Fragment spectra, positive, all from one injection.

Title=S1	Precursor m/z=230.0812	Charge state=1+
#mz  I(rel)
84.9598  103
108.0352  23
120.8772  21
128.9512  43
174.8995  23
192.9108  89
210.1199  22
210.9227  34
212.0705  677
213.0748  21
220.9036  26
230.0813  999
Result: Ion C13H12NO3+, likely [M+H]+ of C13H11NO3; structure open. A better scan would help confirm this. Retention time: 103 s.
Assigned peaks: 212.0705 C13H10NO2+; 230.0813 precursor
Chance of each structure for C13H11NO3 [M+H]+: 0.13 5-anilino-2-hydroxybenzoic acid, O=C(O)c1cc(Nc2ccccc2)ccc1O; 0.05 6-hydroxy-7a-pyridin-2-yl-6,7-dihydro-1-benzofuran-2-one, O=C1C=C2C=CC(O)CC2(c2ccccn2)O1; 0.03 O=C(O)c1cccc2c(=O)c3c([nH]c12)CCC3; 0.79 not listed

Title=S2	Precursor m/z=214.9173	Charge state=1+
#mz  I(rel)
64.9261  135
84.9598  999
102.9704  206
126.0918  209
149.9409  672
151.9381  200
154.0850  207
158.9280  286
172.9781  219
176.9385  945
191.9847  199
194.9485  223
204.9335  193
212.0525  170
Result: Likely inorganic or metal-containing ion. Retention time: 108 s.

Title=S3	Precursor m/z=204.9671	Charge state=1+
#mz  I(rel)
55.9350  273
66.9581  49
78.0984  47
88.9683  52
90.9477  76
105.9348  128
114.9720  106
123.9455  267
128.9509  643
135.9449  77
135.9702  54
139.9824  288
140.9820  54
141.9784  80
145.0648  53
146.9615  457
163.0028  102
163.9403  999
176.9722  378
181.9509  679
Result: Likely inorganic or metal-containing ion. Retention time: 112 s.

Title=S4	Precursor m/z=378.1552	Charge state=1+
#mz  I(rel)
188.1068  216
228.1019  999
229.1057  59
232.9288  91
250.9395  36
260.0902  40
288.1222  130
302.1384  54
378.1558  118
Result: Tentative formulas, best first: C19H24NO7+ (57% of fragment height). Top candidate: [M+NH4]+ of C19H20O7. Under C19H24NO7+: peaks explained: 302.1384 C17H20NO4+, 288.1222 C16H18NO4+, 228.1019 C14H14NO2+, 188.1068 C12H14NO+. Retention time: 114 s.

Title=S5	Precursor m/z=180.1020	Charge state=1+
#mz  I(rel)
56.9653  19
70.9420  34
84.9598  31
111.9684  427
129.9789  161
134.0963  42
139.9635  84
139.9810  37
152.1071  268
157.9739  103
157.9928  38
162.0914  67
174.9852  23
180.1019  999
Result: Ion C10H14NO2+, likely [M+H]+ of C10H13NO2; structure open. Retention time: 116 s.

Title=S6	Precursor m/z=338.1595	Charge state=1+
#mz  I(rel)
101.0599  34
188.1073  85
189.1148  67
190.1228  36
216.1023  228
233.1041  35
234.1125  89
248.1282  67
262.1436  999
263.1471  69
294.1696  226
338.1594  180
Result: Ion formula probably C17H24NO6+. Retention time: 117 s.
Assigned peaks: 188.1073 C12H14NO+; 216.1023 C13H14NO2+; 234.1125 C13H16NO3+; 248.1282 C14H18NO3+; 262.1436 C15H20NO3+; 294.1696 C16H24NO4+; 338.1594 precursor

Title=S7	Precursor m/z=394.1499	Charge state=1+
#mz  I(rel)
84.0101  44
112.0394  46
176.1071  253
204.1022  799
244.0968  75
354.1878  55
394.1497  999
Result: Tentative formulas, best first: C19H24NO8+ (81% of fragment height). Retention time: 121 s.

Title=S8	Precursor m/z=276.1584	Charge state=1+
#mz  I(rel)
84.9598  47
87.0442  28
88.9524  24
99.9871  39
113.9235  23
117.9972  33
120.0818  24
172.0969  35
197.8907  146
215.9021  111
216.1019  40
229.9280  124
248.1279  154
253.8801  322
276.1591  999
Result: Ion formula probably C16H22NO3+. A better scan would help confirm this. Retention time: 123 s.

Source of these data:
Instrument: Q Exactive
Preparation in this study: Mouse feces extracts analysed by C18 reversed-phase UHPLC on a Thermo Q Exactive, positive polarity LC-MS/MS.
Sample metadata: run type: standard
Project: SEED - Fpr1
